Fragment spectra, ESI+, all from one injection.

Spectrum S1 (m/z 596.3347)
191.1066/100 (C12H15O2+)
98.9846/73 (H4O4P+)
155.0467/20 (C4H12O4P+)
211.1092/11 (C8H20O4P+)
173.0961/9 (C12H13O+)
135.0805/6 (C9H11O+)
361.1773/5 (C17H30O6P+)
161.0959/3
305.1534/3
289.0831/2
ID: Ion C31H51NO8P+, likely [M+NH4]+ of C31H47O8P; structure open. It comes off at 8.1 min.

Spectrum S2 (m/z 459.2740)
191.1066/100 (C12H15O2+ from *C(C)(C)c1ccc(OCC2CO2)cc1)
135.0805/16 (C9H11O+)
173.0961/14 (C12H13O+)
309.2059/6 (C18H29O4+ from *C(C)(C)c1ccc(OCC(O)COCCOCCCC)cc1)
323.1641/6
235.1328/3
101.0601/2
ID: [M+H]+ of C27H38O6, probably CCCCOCCOCC(O)COc1ccc(C(C)(C)c2ccc(OCC3CO3)cc2)cc1. Class: Benzene and substituted derivatives. It comes off at 8.1 min.
Candidates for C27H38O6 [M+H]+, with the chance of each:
CCCCOCCOCC(O)COc1ccc(C(C)(C)c2ccc(OCC3CO3)cc2)cc1, p=71%
something else, p=29%

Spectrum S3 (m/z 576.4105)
89.0602/100 (C4H9O2+)
133.0860/96 (C6H13O3+)
277.2161/63 (C18H29O2+)
57.0707/43 (C4H9+)
177.1121/38 (C8H17O4+)
559.3843/31 (C30H55O9+ (NH3 lost))
233.1900/28 (C16H25O+)
165.0910/26 (C10H13O2+)
447.2592/23 (C22H39O9+)
121.0650/18 (C8H9O+)
87.0446/14 (C4H7O2+)
209.1172/13 (C12H17O3+)
576.4107/12 (C30H58NO9+ (precursor))
321.2423/11
147.0805/9 (C10H11O+)
131.0703/8 (C6H11O3+)
221.1386/7 (C10H21O5+)
95.0861/6 (C7H11+)
191.1066/5 (C12H15O2+)
81.0705/5 (C6H9+)
259.2057/5 (C18H27O+)
235.1332/5 (C14H19O3+)
359.2072/4
109.1016/4
211.1325/4
175.0966/4
167.1063/3
71.0860/3
255.1586/3
85.1019/2
149.0962/2
193.1225/2
67.0550/2
137.1326/2
253.1432/2
303.2321/2
ID: [M+NH4]+ of C30H54O9; best candidate, uncertain: Anapoe-X-114, CC(C)(C)CC(C)(C)c1ccc(OCCOCCOCCOCCOCCOCCOCCOCCO)cc1. It comes off at 8.2 min.
Candidates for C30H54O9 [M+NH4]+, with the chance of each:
Anapoe-X-114, CC(C)(C)CC(C)(C)c1ccc(OCCOCCOCCOCCOCCOCCOCCOCCO)cc1, p=54%
CCCCCCCCc1ccc(OCCOCCOCCOCCOCCOCCOCCOCCO)cc1, p=11%
something else, p=35%

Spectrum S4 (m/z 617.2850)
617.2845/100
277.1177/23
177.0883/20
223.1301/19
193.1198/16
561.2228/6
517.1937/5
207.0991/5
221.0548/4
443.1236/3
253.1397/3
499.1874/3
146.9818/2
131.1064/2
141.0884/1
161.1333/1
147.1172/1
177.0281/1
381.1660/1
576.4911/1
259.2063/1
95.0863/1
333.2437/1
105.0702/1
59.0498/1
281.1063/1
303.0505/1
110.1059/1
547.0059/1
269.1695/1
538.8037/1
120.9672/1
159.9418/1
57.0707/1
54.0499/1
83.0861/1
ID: Mass differences fit C4H8 to 561.2228. Low-mass fragments fit 161.1333 C12H17+, 147.1172 C11H15+. No confident formula. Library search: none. It comes off at 8.1 min.

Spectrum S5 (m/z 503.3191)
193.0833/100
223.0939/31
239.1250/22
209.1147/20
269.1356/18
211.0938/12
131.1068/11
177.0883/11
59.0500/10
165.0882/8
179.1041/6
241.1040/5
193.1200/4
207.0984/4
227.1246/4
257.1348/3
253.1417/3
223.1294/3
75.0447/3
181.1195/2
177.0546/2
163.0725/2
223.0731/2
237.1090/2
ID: Low-mass fragments fit 131.1068 C7H15O2+, 59.0500 C3H7O+. No confident formula. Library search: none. It comes off at 8.0 min.

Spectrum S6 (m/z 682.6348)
664.6239/100 (C42H82NO4+ (H2O lost))
280.2634/64 (C18H34NO+)
60.0452/59 (C2H6NO+)
262.2527/53 (C18H32N+)
298.2740/28 (C18H36NO2+)
646.6113/22 (C42H80NO3+ (2 H2O lost))
263.2363/13 (C18H31O+)
245.2263/9 (C18H29+)
81.0706/9 (C6H9+)
384.3832/9 (C24H50NO2+)
682.6371/9 (C42H84NO5+ (precursor))
95.0860/8 (C7H11+)
109.1013/6 (C8H13+)
97.1017/6 (C7H13+)
121.1014/6 (C9H13+)
107.0857/5 (C8H11+)
316.2842/5 (C18H38NO3+)
250.2536/5 (C17H32N+)
133.1005/4 (C10H13+)
147.1172/4 (C11H15+)
119.0862/4
57.0707/4
93.0703/4
280.2324/4
135.1169/4
628.6025/3
83.0861/3
81.0340/3
111.1180/3
123.1171/3
90.0555/3
67.0549/3
69.0703/3
661.7630/3
112.0760/3
133.0649/2
ID: Ion C42H84NO5+, likely [M+H]+ of C42H83NO5; structure open. It comes off at 7.9 min.

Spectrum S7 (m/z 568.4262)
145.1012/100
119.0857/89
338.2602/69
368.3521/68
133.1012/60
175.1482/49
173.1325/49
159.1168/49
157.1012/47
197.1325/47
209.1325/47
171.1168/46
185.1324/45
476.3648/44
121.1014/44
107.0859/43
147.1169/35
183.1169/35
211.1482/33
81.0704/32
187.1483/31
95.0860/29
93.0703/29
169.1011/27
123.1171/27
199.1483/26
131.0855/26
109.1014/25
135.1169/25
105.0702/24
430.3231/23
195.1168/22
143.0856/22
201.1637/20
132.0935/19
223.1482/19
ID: Low-mass fragments fit 173.1325 C13H17+, 171.1168 C13H15+, 169.1011 C13H13+, 159.1168 C12H15+, 157.1012 C12H13+, 147.1169 C11H15+, 145.1012 C11H13+, 143.0856 C11H11+, 135.1169 C10H15+, 133.1012 C10H13+, 131.0855 C10H11+, 123.1171 C9H15+, 121.1014 C9H13+, 119.0857 C9H11+, 109.1014 C8H13+, 107.0859 C8H11+, 105.0702 C8H9+, 95.0860 C7H11+, 93.0703 C7H9+, 81.0704 C6H9+. Formula candidates: C38H54N3O+ (94% of fragment height). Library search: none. It comes off at 7.8 min.

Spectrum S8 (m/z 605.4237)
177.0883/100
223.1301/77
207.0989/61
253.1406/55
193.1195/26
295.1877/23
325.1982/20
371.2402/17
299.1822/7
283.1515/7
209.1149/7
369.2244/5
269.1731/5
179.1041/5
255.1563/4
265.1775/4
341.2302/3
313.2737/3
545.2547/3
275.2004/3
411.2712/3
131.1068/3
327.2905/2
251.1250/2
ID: No confident formula. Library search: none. It comes off at 7.8 min.

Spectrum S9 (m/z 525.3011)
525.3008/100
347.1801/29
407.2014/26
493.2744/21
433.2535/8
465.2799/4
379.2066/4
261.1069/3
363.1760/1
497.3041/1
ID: Mass differences fit CH4O to 493.2744, C2H4O2 to 465.2799. Formula candidates: C35H41O4+ (93% of fragment height). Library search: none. It comes off at 7.9 min.

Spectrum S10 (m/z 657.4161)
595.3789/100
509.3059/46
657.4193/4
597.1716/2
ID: Formula candidates: C42H57O6+ (74% of fragment height). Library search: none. It comes off at 7.8 min.

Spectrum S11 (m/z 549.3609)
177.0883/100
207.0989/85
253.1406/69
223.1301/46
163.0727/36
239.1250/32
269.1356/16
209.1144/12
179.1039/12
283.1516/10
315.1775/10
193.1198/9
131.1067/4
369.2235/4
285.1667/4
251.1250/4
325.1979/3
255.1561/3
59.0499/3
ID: Formula candidates: C26H54NaO10+ (95% of fragment height). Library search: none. It comes off at 8.1 min.

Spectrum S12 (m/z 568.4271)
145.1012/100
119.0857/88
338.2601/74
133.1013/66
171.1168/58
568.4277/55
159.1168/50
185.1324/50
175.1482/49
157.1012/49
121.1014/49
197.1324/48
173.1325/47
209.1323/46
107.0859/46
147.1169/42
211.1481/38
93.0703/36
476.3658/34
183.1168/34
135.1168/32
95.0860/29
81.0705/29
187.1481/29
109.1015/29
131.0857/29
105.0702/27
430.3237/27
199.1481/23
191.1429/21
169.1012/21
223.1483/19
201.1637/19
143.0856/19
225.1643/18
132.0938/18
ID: Low-mass fragments fit 173.1325 C13H17+, 171.1168 C13H15+, 169.1012 C13H13+, 159.1168 C12H15+, 157.1012 C12H13+, 147.1169 C11H15+, 145.1012 C11H13+, 143.0856 C11H11+, 135.1168 C10H15+, 133.1013 C10H13+, 131.0857 C10H11+, 121.1014 C9H13+, 119.0857 C9H11+, 109.1015 C8H13+, 107.0859 C8H11+, 105.0702 C8H9+, 95.0860 C7H11+, 93.0703 C7H9+, 81.0705 C6H9+. Formula candidates: C36H59NO2P+ (100% of fragment height). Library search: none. It comes off at 8.2 min.

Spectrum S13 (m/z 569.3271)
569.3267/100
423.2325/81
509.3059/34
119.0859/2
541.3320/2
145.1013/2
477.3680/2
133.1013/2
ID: Ion formula probably C35H46NaO5+. This scan alone may not settle the call. It comes off at 8.3 min.

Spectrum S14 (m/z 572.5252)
282.2791/100 (C18H36NO+)
554.5145/100 (C34H68NO4+ (H2O lost))
60.0452/61 (C2H6NO+)
264.2686/39 (C18H34N+)
300.2896/34 (C18H38NO2+)
536.5040/25 (C34H66NO3+ (2 H2O lost))
265.2526/15 (C18H33O+)
272.2583/12 (C16H34NO2+)
252.2684/9 (C17H34N+)
518.4960/6 (C34H64NO2+ (3 H2O lost))
318.3016/5 (C18H40NO3+)
95.0860/5 (C7H11+)
270.2782/4
314.2698/4
90.0553/3
97.1014/3
83.0861/3
81.0705/3
121.1014/3
506.4939/2
135.1169/2
74.0607/2
69.0706/2
71.0861/2
ID: A weak lead: Cer 34:0;O4, C34H69NO5, [M+H]+. It comes off at 7.9 min.

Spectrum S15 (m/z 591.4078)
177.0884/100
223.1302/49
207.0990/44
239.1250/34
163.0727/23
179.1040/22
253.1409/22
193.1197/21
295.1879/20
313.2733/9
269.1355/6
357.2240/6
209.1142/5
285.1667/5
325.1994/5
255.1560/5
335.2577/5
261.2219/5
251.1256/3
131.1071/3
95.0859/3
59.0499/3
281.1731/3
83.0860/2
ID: No confident formula. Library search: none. It comes off at 7.9 min.

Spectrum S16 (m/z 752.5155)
89.0602/100 (C4H9O2+ from *CCOCCO)
133.0860/85 (C6H13O3+ from *CCOCCOCCO)
277.2162/45 (C18H29O2+ from *CCOCCOc1ccc(C(C)(C)CC(C)(C)C)cc1)
57.0707/37 (C4H9+ from *C(C)(C)C)
177.1122/31 (C8H17O4+ from *CCOCCOCCOCCO)
87.0446/25 (C4H7O2+)
233.1900/25 (C16H25O+ from *CCOc1ccc(C(C)(C)CC(C)(C)C)cc1)
165.0911/13 (C10H13O2+)
131.0704/12 (C6H11O3+)
121.0650/12 (C8H9O+)
321.2423/10 (C20H33O3+ from *CCOCCOCCOc1ccc(C(C)(C)CC(C)(C)C)cc1)
752.5104/9 (C38H74NO13+ (precursor))
147.0806/9 (C10H11O+)
259.2055/8 (C18H27O+)
175.0966/7 (C8H15O4+)
735.4867/7 (C38H71O13+ (NH3 lost))
221.1383/5 (C10H21O5+ from *CCOCCOCCOCCOCCO)
191.1068/4 (C12H15O2+)
209.1174/4
149.0962/4
211.1327/3
235.1324/3
167.1065/3
117.0910/3
303.2324/3
275.2363/2
255.1592/2
73.0655/2
193.1217/2
ID: [M+NH4]+ of C38H70O13, probably CC(C)(C)CC(C)(C)c1ccc(OCCOCCOCCOCCOCCOCCOCCOCCOCCOCCOCCOCCO)cc1. Class: Benzene and substituted derivatives. It comes off at 8.1 min.
Candidates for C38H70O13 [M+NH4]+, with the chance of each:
CC(C)(C)CC(C)(C)c1ccc(OCCOCCOCCOCCOCCOCCOCCOCCOCCOCCOCCOCCO)cc1, p=74%
CCCCCCCCc1ccc(OCCOCCOCCOCCOCCOCCOCCOCCOCCOCCOCCOCCO)cc1, p=4%
something else, p=22%

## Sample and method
Sample origin: Rosa carolina
Instrument: Orbitrap Fusion
Setting: botanical garden, adult live plants
Material: leaf
Study: UM Matthaei botanical garden & Herbarium
